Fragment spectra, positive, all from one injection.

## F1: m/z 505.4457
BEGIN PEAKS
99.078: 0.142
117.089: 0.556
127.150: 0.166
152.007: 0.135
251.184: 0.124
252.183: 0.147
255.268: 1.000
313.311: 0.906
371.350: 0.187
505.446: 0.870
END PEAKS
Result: No confident match or formula. Retention 512 s.

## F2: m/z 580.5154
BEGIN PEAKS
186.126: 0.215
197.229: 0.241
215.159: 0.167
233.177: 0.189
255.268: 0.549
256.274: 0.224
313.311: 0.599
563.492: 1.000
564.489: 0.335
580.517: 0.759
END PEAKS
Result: Composition C32H70NO7+; not identified further. This scan alone may not settle the call. Retention 521 s.

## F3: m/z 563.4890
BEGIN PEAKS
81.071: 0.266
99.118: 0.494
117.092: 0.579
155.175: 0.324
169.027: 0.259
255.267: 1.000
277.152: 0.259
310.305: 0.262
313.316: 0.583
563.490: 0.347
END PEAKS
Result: Composition C32H67O7+; not identified further. This scan alone may not settle the call. Some main peaks are unassigned, so the spectrum may be mixed. Retention 520 s.

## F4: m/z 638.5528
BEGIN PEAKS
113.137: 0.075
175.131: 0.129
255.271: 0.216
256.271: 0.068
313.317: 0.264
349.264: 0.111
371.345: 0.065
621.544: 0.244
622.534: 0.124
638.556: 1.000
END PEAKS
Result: Unknown. Retention 531 s.

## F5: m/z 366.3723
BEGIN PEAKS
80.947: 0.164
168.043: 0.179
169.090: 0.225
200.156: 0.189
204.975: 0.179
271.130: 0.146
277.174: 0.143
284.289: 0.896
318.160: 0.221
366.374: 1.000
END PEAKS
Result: Ion formula probably C24H48NO+. This scan alone may not settle the call. Retention 519 s.

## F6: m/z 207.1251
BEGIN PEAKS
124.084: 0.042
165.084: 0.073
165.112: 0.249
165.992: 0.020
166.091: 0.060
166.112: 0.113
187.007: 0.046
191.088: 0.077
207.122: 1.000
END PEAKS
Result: Ion formula probably C10H15N4O+. This scan alone may not settle the call. Retention 520 s.

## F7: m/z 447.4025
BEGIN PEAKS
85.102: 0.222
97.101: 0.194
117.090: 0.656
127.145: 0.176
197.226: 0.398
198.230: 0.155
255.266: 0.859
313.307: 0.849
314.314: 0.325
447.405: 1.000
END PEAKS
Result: C26H55O5+; most likely C26H54O5 as [M+H]+. No structure assigned. Confidence 0.71. Retention 501 s.
Candidates for C26H54O5 [M+H]+, with the chance of each: CCCCCCCCCCCCCCOCC(C)OCC(C)OCC(C)OCC(C)O (in silico), p=0.15; CCCCCCCCCCC(CCC)OC(C)COC(C)COC(C)COC(C)CO, p=0.06; not listed, p=0.79
Annotated peaks: m/z 85.102 C6H13+; m/z 97.101 C7H13+; m/z 117.090 C6H13O2+; m/z 197.226 C14H29+; m/z 255.266 C17H35O+ (loss of C9H20O4); m/z 447.405 C26H55O5+ precursor

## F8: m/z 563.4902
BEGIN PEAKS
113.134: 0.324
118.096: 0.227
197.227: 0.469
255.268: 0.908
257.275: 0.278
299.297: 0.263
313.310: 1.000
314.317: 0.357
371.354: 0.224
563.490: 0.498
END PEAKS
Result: C32H67O7+; most likely C32H66O7 as [M+H]+. No structure assigned. Likely class: Organooxygen compounds. This scan alone may not settle the call. Confidence 0.84. Retention 521 s.
Candidates for C32H66O7 [M+H]+, with the chance of each: CCCCCCCCCCCCCCOCC(C)OCC(C)OCC(C)OCC(C)OCC(C)OCC(C)O (in silico), p=0.15; not listed, p=0.85
Annotated peaks: m/z 197.227 C14H29+; m/z 255.268 C17H35O+; m/z 313.310 C20H41O2+; m/z 371.354 C23H47O3+ (loss of C9H20O4); m/z 563.490 C32H67O7+ precursor

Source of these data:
Organism: Homo sapiens
Acquired on: maXis
Preparation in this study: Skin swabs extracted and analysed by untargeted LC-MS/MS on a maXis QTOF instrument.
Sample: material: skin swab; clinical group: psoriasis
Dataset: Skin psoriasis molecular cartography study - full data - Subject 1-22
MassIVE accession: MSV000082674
